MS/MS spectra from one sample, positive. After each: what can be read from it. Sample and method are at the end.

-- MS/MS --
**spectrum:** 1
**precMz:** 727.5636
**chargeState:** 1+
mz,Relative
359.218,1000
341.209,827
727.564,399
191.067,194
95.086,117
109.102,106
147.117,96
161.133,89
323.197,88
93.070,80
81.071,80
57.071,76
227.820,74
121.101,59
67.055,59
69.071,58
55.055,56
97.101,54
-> Tentative composition C47H76NaO4+. Eluted at 21.4 min.

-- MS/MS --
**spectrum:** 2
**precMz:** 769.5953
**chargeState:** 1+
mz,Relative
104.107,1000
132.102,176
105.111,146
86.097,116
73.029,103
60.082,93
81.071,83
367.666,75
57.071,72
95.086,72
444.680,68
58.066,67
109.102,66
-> By mass alone: 109.102 C8H13+, 104.107 C5H14NO+, 95.086 C7H11+, 86.097 C5H12N+, 81.071 C6H9+, 73.029 C3H5O2+, 58.066 C3H8N+. Eluted at 21.3 min.

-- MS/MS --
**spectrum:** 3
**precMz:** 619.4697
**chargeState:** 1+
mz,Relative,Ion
95.086,1000,C7H11+
81.071,698,C6H9+
67.055,443,C5H7+
83.086,440,C6H11+
75.876,288,
-> Tentative composition C41H63O4+. A better scan would help confirm this. Eluted at 21.2 min.

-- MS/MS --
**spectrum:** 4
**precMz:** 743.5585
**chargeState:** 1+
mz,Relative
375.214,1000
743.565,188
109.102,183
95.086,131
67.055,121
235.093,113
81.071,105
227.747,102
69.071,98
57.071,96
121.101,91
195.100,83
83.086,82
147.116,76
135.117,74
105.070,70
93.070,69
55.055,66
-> By mass alone: 135.117 C10H15+, 109.102 C8H13+, 105.070 C8H9+, 95.086 C7H11+, 93.070 C7H9+, 81.071 C6H9+. Eluted at 21.6 min.

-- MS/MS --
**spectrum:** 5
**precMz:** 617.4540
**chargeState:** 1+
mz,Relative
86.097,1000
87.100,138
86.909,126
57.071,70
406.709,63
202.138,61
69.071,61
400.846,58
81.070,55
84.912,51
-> By mass alone: 86.097 C5H12N+, 81.070 C6H9+. Eluted at 21.7 min.

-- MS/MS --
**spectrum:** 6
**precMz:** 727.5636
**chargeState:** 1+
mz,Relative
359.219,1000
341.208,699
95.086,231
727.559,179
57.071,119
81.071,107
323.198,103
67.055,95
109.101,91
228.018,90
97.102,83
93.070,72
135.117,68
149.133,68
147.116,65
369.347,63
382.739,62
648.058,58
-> Tentative composition C47H76NaO4+. Eluted at 21.6 min.

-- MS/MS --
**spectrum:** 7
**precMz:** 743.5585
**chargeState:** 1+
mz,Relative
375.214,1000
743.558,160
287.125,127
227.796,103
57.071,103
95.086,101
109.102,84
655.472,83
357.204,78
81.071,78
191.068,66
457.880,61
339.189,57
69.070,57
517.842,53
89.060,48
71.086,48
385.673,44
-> Tentative composition C47H76NaO5+. Eluted at 21.4 min.

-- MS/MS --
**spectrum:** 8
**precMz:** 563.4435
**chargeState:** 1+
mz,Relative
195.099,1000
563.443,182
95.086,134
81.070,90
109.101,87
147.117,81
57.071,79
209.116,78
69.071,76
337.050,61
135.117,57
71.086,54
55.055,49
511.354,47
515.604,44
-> Tentative composition C36H60NaO3+. Eluted at 21.2 min.

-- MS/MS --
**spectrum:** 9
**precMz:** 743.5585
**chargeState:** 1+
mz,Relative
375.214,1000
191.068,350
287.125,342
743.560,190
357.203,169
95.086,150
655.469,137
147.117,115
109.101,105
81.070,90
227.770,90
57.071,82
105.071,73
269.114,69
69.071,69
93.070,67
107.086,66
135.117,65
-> Tentative composition C47H76NaO5+. Eluted at 21.3 min.

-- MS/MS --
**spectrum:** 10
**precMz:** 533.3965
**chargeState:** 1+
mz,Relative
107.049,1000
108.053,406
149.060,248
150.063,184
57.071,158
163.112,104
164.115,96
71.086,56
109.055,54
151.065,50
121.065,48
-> By mass alone: 107.049 C7H7O+, 71.086 C5H11+. Eluted at 21.6 min.

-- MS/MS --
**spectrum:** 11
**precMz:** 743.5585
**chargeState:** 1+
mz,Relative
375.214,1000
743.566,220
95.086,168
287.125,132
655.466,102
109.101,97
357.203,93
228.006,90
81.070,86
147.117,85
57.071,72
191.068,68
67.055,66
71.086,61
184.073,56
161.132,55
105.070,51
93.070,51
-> Tentative composition C47H76NaO5+. Eluted at 21.5 min.

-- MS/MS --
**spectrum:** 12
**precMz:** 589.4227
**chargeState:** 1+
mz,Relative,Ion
81.070,1000,C6H9+
164.920,921,
95.086,830,C7H11+
83.086,815,C6H11+
57.071,793,C4H9+
109.101,780,C8H13+
206.038,715,
170.164,627,
352.190,626,
201.011,617,
268.915,604,
-> Ion C32H62O7P+, likely [M+H-H2O]+ of C32H63O8P; structure open. A better scan would help confirm this. Eluted at 21.7 min.

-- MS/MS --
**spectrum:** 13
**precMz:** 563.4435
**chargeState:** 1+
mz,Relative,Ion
95.086,1000,C7H11+
57.071,897,C4H9+
71.086,862,C5H11+
69.071,813,C5H9+
83.086,806,C6H11+
195.099,787,C9H16NaO3+
81.070,772,C6H9+
67.055,548,C5H7+
109.102,436,C8H13+
85.102,357,C6H13+
97.102,318,C7H13+
55.055,304,C4H7+
209.118,290,C12H17O3+
123.117,267,C9H15+
135.117,236,C10H15+
121.101,222,C9H13+
490.025,214,
160.108,213,
-> Ion C36H60NaO3+, likely [M+Na]+ of C36H60O3; structure open. A better scan would help confirm this. Eluted at 21.4 min.
Ranked candidates for C36H60O3 [M+Na]+: CC(=O)CCCCCCC(=O)OC1CCC2(C)C(=CCC3C2CCC2(C)C(C(C)CCCC(C)C)CCC32)C1: 12% | CC(C)CCCC(C)C1CCC2C3CC=C4CC(OC(=O)CCCCCCCC=O)CCC4(C)C3CCC12C: 11% | not listed: 77%

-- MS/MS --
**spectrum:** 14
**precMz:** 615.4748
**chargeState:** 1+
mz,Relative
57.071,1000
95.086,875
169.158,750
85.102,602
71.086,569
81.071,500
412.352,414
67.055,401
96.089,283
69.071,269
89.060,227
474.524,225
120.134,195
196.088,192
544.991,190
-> By mass alone: 95.086 C7H11+, 89.060 C4H9O2+, 85.102 C6H13+, 81.071 C6H9+, 71.086 C5H11+, 67.055 C5H7+. Eluted at 21.4 min.

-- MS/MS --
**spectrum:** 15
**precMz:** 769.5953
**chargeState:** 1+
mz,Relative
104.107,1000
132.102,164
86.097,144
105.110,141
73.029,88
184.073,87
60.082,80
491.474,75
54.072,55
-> By mass alone: 104.107 C5H14NO+, 86.097 C5H12N+. Eluted at 21.2 min.

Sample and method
Organism: Homo sapiens
Instrument: Q Exactive Plus
Extract: MTBE/methanol
Material: blood plasma
Study: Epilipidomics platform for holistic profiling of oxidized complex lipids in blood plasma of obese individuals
